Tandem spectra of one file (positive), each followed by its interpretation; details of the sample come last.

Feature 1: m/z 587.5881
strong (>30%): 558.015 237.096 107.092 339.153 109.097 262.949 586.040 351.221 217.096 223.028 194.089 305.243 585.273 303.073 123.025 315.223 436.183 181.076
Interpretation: Composition C37H76N2NaO+; not identified further. This ion alone may not settle the call. Elutes at 19.8 min.

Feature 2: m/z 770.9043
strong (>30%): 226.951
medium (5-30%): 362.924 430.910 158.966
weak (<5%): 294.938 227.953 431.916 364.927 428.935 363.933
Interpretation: Probably not a sample metabolite as such: salt cluster ion, C12H22O20P2Na8K+. Elutes at 14.2 min.

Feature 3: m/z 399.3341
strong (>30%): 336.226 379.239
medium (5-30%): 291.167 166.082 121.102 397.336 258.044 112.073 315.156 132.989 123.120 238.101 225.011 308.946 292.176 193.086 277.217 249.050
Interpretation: Fragments with one fitting formula: 121.102 C9H13+. Elutes at 12.0 min.

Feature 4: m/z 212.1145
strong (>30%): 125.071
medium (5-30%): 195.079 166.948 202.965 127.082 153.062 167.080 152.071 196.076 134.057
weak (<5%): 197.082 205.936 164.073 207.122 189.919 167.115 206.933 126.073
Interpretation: Ion formula probably C8H14N5O2+. Elutes at 5.8 min.
Fragment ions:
125.071: C6H9N2O+ (C2H5N3O lost)

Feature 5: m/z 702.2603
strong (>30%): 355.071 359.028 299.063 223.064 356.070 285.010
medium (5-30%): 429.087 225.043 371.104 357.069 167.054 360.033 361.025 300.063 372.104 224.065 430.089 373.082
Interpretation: Likely siloxane background ion. Elutes at 12.9 min.

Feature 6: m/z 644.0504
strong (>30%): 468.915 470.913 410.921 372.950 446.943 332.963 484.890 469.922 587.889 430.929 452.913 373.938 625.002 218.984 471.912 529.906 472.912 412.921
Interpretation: Likely inorganic or metal-containing ion. A better scan would help confirm this. Elutes at 1.1 min.

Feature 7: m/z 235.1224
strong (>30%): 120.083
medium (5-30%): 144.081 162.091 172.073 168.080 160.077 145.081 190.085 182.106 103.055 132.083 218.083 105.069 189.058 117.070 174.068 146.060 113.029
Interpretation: Ranked ion formulas (unconfirmed): C16H15N2+ (51% of fragment height). If right, neutral C16H14N2, [M+H]+. Assuming C16H15N2+: main product ions: 168.080 C12H10N+, 144.081 C10H10N+, 132.083 C9H10N+, 120.083 C8H10N+, 117.070 C9H9+, 105.069 C8H9+, 103.055 C8H7+. Elutes at 8.7 min.

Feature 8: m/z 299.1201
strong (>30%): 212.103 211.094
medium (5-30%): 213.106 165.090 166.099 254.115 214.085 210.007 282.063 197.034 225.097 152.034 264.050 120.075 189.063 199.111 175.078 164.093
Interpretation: Unknown. Elutes at 9.7 min.

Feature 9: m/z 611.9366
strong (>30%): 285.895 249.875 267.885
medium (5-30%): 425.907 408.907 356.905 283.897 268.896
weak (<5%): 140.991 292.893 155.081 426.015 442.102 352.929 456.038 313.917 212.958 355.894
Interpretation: Likely inorganic or metal-containing ion. Elutes at 0.6 min.

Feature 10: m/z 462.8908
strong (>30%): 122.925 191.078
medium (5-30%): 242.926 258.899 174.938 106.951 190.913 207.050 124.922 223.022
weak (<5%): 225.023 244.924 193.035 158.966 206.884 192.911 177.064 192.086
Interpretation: Likely inorganic or metal-containing ion. Elutes at 1.2 min.

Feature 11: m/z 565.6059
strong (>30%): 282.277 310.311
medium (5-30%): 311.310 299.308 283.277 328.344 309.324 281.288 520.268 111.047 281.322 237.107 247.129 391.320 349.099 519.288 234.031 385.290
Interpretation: Ion C37H77N2O+, likely [M+H]+ of C37H76N2O; structure open. A better scan would help confirm this. Elutes at 19.6 min.
Fragment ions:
281.322: C20H41+
282.277: C18H36NO+
283.277: C17H35N2O+
299.308: C18H39N2O+
309.324: C20H41N2+
310.311: C20H40NO+

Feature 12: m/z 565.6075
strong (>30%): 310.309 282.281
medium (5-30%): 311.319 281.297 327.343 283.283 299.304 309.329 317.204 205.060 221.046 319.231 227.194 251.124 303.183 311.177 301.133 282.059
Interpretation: Ion C37H77N2O+, likely [M+H]+ of C37H76N2O; structure open. A better scan would help confirm this. Elutes at 11.6 min.
Fragment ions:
281.297: C18H37N2+
282.281: C18H36NO+
299.304: C18H39N2O+
309.329: C20H41N2+
310.309: C20H40NO+

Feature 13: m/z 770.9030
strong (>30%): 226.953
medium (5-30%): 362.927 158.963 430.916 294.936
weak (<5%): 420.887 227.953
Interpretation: Probably not a sample metabolite as such: salt cluster ion, C12H22O20P2Na8K+. Elutes at 20.2 min.

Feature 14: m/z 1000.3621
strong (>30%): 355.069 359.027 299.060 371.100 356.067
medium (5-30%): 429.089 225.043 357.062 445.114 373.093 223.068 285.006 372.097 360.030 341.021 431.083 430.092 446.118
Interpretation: Likely siloxane background ion. Elutes at 13.6 min.

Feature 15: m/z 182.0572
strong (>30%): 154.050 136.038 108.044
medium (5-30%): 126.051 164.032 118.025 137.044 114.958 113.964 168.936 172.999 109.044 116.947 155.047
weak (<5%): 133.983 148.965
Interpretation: Ion formula probably C7H8N3O3+. Elutes at 17.0 min.

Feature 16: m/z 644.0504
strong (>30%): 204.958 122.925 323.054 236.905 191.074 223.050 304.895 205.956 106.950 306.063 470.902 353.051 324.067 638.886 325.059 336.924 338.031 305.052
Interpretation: Likely inorganic or metal-containing ion. A better scan would help confirm this. Elutes at 1.1 min.

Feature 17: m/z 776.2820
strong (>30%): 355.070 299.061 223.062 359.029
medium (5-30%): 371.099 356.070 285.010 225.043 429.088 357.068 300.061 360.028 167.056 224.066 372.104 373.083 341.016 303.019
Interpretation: Likely siloxane background ion. Elutes at 13.5 min.

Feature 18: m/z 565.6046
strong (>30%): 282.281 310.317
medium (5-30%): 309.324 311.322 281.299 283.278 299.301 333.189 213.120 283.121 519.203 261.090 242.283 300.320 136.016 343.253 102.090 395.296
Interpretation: Ion formula probably C37H77N2O+. Much of the strong signal is not assigned to this ion. Elutes at 12.4 min.

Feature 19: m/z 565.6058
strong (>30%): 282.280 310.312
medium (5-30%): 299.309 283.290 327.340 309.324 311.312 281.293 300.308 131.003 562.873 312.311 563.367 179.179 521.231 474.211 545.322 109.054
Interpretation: Ion C37H77N2O+, likely [M+H]+ of C37H76N2O; structure open. A better scan would help confirm this. Elutes at 19.7 min.
Fragment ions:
179.179: C13H23+
281.293: C18H37N2+
282.280: C18H36NO+
299.309: C18H39N2O+
309.324: C20H41N2+
310.312: C20H40NO+
327.340: C20H43N2O+

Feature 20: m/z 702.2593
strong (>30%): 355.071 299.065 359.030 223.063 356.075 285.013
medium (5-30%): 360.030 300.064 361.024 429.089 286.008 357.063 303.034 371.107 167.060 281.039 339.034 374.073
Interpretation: Likely siloxane background ion. Elutes at 12.8 min.

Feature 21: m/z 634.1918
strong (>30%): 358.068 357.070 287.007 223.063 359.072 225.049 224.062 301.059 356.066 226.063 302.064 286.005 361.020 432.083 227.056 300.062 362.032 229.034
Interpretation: Ranked ion formulas (unconfirmed): C33H32NO12+ (100% of fragment height). Elutes at 12.5 min.

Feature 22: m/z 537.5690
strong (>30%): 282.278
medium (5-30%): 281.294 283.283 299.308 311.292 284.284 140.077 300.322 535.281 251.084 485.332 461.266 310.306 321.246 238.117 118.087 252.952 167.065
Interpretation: Fragments with one fitting formula: 118.087 C5H12NO2+. Ranked ion formulas (unconfirmed): C35H73N2O+ (38% of fragment height). Elutes at 11.5 min.

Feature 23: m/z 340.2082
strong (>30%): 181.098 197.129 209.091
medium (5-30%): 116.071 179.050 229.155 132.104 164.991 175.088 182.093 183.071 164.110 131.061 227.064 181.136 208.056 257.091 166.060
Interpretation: Fragments with one fitting formula: 132.104 C6H14NO2+, 116.071 C5H10NO2+. Elutes at 9.1 min.

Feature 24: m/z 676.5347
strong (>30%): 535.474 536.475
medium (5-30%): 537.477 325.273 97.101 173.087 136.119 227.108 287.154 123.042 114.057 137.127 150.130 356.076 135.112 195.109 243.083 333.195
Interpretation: Fragments with one fitting formula: 114.057 C5H8NO2+, 97.101 C7H13+. Elutes at 19.3 min.

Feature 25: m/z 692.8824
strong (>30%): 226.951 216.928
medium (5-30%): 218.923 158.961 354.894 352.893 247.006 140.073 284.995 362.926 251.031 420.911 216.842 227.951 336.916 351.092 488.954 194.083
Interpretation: Likely inorganic or metal-containing ion. A better scan would help confirm this. Elutes at 20.4 min.

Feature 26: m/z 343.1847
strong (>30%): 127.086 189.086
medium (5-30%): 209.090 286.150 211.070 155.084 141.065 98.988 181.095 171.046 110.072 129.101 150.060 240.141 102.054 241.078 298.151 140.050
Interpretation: Fragments with one fitting formula: 102.054 C4H8NO2+. Elutes at 1.8 min.

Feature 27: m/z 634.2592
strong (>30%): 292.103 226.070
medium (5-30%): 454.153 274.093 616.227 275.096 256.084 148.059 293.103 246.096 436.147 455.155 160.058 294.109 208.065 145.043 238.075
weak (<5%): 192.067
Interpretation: Ion formula probably C24H44NO18+. Elutes at 2.1 min.
Fragment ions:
148.059: C5H10NO4+
192.067: C10H10NO3+
226.070: C10H12NO5+
246.096: C10H16NO6+
256.084: C11H14NO6+
274.093: C11H16NO7+
292.103: C11H18NO8+
293.103: C15H17O6+
454.153: C17H28NO13+
Ranked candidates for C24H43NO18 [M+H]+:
COC(CO)C(OC1OC(CO)C(O)C(OC2(C(=O)O)CC(O)C(NC(C)=O)C(C(O)C(O)CO)O2)C1O)C(O)C(C)O (0.44)
not listed (0.56)

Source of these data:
Source given for the study: Colostethus panamansis
Acquired on: maXis
Extract: ethyl acetate
Medium: R2A broth
Setting: ventral skin
Title: 3D molecular cartography of the Panamanian rocket frog Colostethus panamansis (Dendrobatidae)
